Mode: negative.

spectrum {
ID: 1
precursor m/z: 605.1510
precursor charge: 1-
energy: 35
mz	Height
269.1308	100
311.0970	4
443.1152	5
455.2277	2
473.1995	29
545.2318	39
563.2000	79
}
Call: The ion is C28H29O15-. This scan alone may not settle the call. Much of the strong signal is not assigned to this ion. It comes off at 3030 s.

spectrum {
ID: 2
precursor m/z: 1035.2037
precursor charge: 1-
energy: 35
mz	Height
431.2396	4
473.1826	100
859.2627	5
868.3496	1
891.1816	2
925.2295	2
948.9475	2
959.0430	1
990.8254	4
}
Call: Best ion formula, uncertain: C48H43O26-. (p = 0.65). It comes off at 3030 s.
Assigned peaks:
- 473.1826 C25H29O9-

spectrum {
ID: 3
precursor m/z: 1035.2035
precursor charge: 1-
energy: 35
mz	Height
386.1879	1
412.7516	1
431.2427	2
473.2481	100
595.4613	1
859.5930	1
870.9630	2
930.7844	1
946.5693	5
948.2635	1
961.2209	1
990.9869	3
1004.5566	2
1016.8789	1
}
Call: Best ion formula, uncertain: C48H43O26-. (p = 0.69). It comes off at 3032 s.
Assigned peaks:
- 473.2481 C34H33O2-

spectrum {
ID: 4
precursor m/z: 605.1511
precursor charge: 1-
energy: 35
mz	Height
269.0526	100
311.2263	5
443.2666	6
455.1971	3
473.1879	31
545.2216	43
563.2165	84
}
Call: The ion is C28H29O15-. This scan alone may not settle the call. Much of the strong signal is not assigned to this ion. It comes off at 3032 s.

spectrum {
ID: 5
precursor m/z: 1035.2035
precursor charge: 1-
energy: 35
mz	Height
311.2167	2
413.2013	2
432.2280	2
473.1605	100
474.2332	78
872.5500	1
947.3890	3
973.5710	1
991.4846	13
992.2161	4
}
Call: Best ion formula, uncertain: C48H43O26-. (p = 0.81). It comes off at 3032 s.
Assigned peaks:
- 473.1605 C28H25O7-

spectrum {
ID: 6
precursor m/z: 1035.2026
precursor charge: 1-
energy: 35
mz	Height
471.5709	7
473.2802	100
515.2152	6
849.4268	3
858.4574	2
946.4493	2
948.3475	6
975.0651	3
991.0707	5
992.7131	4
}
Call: Best ion formula, uncertain: C48H43O26-. This scan alone may not settle the call. It comes off at 3034 s.

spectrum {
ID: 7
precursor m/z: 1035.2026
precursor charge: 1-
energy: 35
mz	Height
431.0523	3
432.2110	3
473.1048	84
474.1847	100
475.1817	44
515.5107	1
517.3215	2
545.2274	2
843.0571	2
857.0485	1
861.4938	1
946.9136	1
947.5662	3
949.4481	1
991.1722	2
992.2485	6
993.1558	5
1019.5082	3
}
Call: Best ion formula, uncertain: C48H43O26-. This scan alone may not settle the call. (p = 0.80). It comes off at 3035 s.
Assigned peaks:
- 473.1048 C30H17O6-
- 474.1847 C32H26O4-•
- 993.1558 C45H37O26-

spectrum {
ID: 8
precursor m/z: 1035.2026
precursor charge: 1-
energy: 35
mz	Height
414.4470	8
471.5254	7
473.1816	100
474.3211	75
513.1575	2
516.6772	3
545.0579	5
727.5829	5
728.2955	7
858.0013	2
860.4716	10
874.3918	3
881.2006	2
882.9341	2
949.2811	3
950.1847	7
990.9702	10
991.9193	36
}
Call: Best ion formula, uncertain: C48H43O26-. This scan alone may not settle the call. Much of the strong signal is not assigned to this ion. It comes off at 3036 s.

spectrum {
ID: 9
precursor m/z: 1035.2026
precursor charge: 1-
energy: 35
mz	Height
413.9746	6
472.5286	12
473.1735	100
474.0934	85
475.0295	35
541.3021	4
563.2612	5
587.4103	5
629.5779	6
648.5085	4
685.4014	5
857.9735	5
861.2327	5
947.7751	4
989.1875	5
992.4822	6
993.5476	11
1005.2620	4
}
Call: Best ion formula, uncertain: C48H43O26-. This scan alone may not settle the call. It comes off at 3037 s.

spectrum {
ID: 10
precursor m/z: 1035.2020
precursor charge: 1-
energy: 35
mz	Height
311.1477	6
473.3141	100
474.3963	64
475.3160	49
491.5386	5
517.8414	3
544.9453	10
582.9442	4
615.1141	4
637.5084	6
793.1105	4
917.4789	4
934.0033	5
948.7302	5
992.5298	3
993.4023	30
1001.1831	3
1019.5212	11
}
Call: Best ion formula, uncertain: C48H43O26-. This scan alone may not settle the call. Much of the strong signal is not assigned to this ion. It comes off at 3038 s.

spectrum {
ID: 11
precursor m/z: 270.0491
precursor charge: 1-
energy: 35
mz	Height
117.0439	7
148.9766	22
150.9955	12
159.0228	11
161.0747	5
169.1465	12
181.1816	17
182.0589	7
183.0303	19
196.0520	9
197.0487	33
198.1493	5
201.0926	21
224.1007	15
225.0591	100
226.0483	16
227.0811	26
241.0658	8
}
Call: Best ion formula, uncertain: C15H9O5-. What was isolated is the M+1 isotope of that ion. It comes off at 3039 s.

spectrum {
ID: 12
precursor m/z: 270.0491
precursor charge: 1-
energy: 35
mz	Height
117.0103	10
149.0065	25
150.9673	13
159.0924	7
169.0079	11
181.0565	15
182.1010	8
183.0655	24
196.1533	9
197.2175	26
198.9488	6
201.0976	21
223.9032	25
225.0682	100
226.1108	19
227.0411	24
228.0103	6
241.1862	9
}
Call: Best ion formula, uncertain: C15H9O5-. What was isolated is the M+1 isotope of that ion. It comes off at 3041 s.

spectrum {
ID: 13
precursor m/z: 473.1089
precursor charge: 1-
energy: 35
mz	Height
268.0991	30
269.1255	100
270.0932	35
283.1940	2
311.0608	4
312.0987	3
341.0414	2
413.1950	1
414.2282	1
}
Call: The ion is C23H21O11-. This scan alone may not settle the call. Much of the strong signal is not assigned to this ion. It comes off at 3041 s.

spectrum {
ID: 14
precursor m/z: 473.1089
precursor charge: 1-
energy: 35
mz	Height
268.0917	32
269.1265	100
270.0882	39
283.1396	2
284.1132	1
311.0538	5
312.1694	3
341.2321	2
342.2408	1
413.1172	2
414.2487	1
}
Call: The ion is C23H21O11-. This scan alone may not settle the call. Much of the strong signal is not assigned to this ion. It comes off at 3043 s.

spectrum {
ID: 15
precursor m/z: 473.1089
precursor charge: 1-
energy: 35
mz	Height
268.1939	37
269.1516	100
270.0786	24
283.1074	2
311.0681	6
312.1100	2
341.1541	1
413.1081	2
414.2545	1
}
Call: The ion is C23H21O11-. This scan alone may not settle the call. Much of the strong signal is not assigned to this ion. It comes off at 3045 s.

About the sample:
Listed for the study as a whole: Petroselinum crispum, blank sample
MS platform: LTQ-FT (Thermo Fisher Scientific)
Sample: cultivar: Paramount; organism: Petroselinum crispum; tissue: shoot; treatment: greenhouse grown, 34S labeled
Project: LC-MS analysis of parsley
